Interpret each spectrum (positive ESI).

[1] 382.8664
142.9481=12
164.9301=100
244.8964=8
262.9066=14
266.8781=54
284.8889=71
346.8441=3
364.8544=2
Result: Likely inorganic or metal-containing ion. (p = 0.80).

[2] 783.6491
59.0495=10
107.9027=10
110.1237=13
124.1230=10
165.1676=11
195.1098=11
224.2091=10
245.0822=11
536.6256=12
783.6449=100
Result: Ion formula C48H88NaO6+; adduct and structure open. This ion alone may not settle the call.

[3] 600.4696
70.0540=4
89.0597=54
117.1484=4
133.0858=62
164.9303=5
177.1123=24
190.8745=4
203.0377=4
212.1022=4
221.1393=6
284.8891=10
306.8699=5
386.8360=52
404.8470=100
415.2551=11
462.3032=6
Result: [M+NH4]+ of C30H62O10; probably Polidocanol, CCCCCCCCCCCCOCCOCCOCCOCCOCCOCCOCCOCCOCCO or a near isomer. Some main peaks are unassigned, so the spectrum may be mixed.

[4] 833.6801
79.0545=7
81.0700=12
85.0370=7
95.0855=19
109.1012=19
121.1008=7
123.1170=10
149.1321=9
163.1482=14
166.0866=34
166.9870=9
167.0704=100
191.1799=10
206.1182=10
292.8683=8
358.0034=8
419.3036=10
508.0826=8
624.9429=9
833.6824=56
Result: By mass alone: 163.1482 C12H19+, 149.1321 C11H17+, 123.1170 C9H15+, 121.1008 C9H13+, 109.1012 C8H13+, 95.0855 C7H11+, 81.0700 C6H9+, 79.0545 C6H7+.

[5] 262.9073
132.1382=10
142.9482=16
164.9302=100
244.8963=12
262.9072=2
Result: Likely inorganic or metal-containing ion. (p = 0.80).

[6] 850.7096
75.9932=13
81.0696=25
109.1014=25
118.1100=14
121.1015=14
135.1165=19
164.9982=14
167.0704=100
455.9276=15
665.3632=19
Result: By mass alone: 135.1165 C10H15+, 121.1015 C9H13+, 109.1014 C8H13+, 81.0696 C6H9+.

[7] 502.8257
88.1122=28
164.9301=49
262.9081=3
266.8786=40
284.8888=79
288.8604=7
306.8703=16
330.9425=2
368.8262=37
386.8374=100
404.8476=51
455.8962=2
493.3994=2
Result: Likely inorganic or metal-containing ion. (p = 0.80).

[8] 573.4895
67.0545=13 "C5H7+"
69.0698=7 "C5H9+"
76.1012=7
81.0699=31 "C6H9+"
83.0854=11 "C6H11+"
95.0857=17 "C7H11+"
109.1013=12 "C8H13+"
123.1172=11 "C9H15+"
237.2233=9
573.4885=100 "C37H65O4+ precursor"
Result: Best ion formula, uncertain: C37H65O4+. The call may need more than this one scan. (p = 0.57).

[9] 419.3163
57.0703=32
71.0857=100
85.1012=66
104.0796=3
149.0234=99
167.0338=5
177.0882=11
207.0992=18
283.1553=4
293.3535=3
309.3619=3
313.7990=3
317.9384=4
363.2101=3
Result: Ranked ion formulas (unconfirmed): C26H43O4+ (score 0.83, explains 64%). The first would be C26H42O4 as [M+H]+. If C26H43O4+: fragments: 167.0338 C8H7O4+, 149.0234 C8H5O3+, 85.1012 C6H13+, 71.0857 C5H11+, 57.0703 C4H9+. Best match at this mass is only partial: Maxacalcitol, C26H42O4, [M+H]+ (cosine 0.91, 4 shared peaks).

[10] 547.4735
67.0546=6 "C5H7+"
69.0699=8 "C5H9+"
81.0700=15 "C6H9+"
83.0855=14 "C6H11+"
95.0857=25 "C7H11+"
97.1012=13 "C7H13+"
100.8594=5
119.0059=6
121.1012=12 "C9H13+"
129.8682=5
135.1167=23 "C10H15+"
137.1326=10 "C10H17+"
149.1327=10 "C11H17+"
224.2165=6
237.2207=14 "C16H29O+"
492.5932=7
510.9998=7
547.4719=100 "C35H63O4+ precursor"
Result: Best ion formula, uncertain: C35H63O4+.

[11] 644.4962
62.9049=9
87.9164=8
89.0598=100 "C4H9O2+"
133.0859=97 "C6H13O3+"
177.1122=35 "C8H17O4+"
197.8149=9
459.2810=20 "C20H43O11+ (C12H27N lost)"
460.2785=10
538.9434=9
599.4286=10
607.9127=10
612.3943=11
622.2460=10
Result: C32H70NO11+; most likely C32H66O11 as [M+NH4]+. No structure assigned. Class: Organooxygen compounds. (p = 0.86).
Ranked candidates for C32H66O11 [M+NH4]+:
37% CCCCCCCCCCCCOCCOCCOCCOCCOCCOCCOCCOCCOCCOCCO
6% CC(C)CC(C)CC(CC(C)C)OCCOCCOCCOCCOCCOCCOCCOCCOCCOCCO
4% CCCCCCCCCCC(C)OCCOCCOCCOCCOCCOCCOCCOCCOCCOCCO (in silico)
53% other

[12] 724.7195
52.9940=6
60.0448=18 "C2H6NO+"
134.0296=9
162.1765=8
706.7080=100 "C46H92NO3+ (H2O lost)"
Result: Probably Cer 46:0;O3, C46H93NO4, as [M+H]+. (p = 0.81).

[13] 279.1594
57.0703=4
149.0235=100 "C8H5O3+ (C8H18O lost)"
180.9042=3
Result: C16H23O4+; most likely C16H22O4 as [M+H]+. No structure assigned. Class: Benzene and substituted derivatives. (p = 0.77).
Ranked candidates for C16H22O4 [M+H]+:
47% Dibutyl phthalate, CCCCOC(=O)c1ccccc1C(=O)OCCCC
11% Octyl hydrogen phthalate, CCCCCCCCOC(=O)c1ccccc1C(=O)O
6% Diisobutyl phthalate, CC(C)COC(=O)c1ccccc1C(=O)OCC(C)C
5% Butyl isobutyl phthalate, CCCCOC(=O)c1ccccc1C(=O)OCC(C)C
31% other

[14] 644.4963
89.0598=83 "C4H9O2+"
133.0863=100 "C6H13O3+"
177.1122=37 "C8H17O4+"
271.9901=8
327.2953=10
336.1320=8
442.1830=8
459.2794=13 "C20H43O11+ (C12H27N lost)"
508.7278=9
528.7772=9
601.6987=9
Result: C32H70NO11+; most likely C32H66O11 as [M+NH4]+. No structure assigned. Class: Organooxygen compounds. (p = 0.86).
Ranked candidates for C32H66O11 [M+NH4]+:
37% CCCCCCCCCCCCOCCOCCOCCOCCOCCOCCOCCOCCOCCOCCO
6% CC(C)CC(C)CC(CC(C)C)OCCOCCOCCOCCOCCOCCOCCOCCOCCOCCO
4% CCCCCCCCCCC(C)OCCOCCOCCOCCOCCOCCOCCOCCOCCOCCO (in silico)
53% other

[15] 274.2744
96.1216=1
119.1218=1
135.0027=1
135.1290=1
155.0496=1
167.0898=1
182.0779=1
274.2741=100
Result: Best ion formula, uncertain: C16H36NO2+.

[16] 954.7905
87.9104=3
106.9788=3
111.9989=3
184.0736=100 "C5H15NO4P+"
449.0174=3
614.1384=4
Result: C56H109NO8P+; most likely C56H108NO8P as [M+H]+. No structure assigned. Class: Glycerophospholipids. (p = 0.81).

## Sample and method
Species: Homo sapiens
MS platform: Thermo Q Exactive Orbitrap
Study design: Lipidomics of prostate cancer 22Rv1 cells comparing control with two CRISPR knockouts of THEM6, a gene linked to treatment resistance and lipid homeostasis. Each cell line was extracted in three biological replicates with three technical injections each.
Strain: 22Rv1
Extract: butanol-methanol 1:1
Genotype: THEM6 knockout 2 (CRISPR)
Material: prostate cancer cells
This injection: condition: 22rv1_T6_KO2
Study: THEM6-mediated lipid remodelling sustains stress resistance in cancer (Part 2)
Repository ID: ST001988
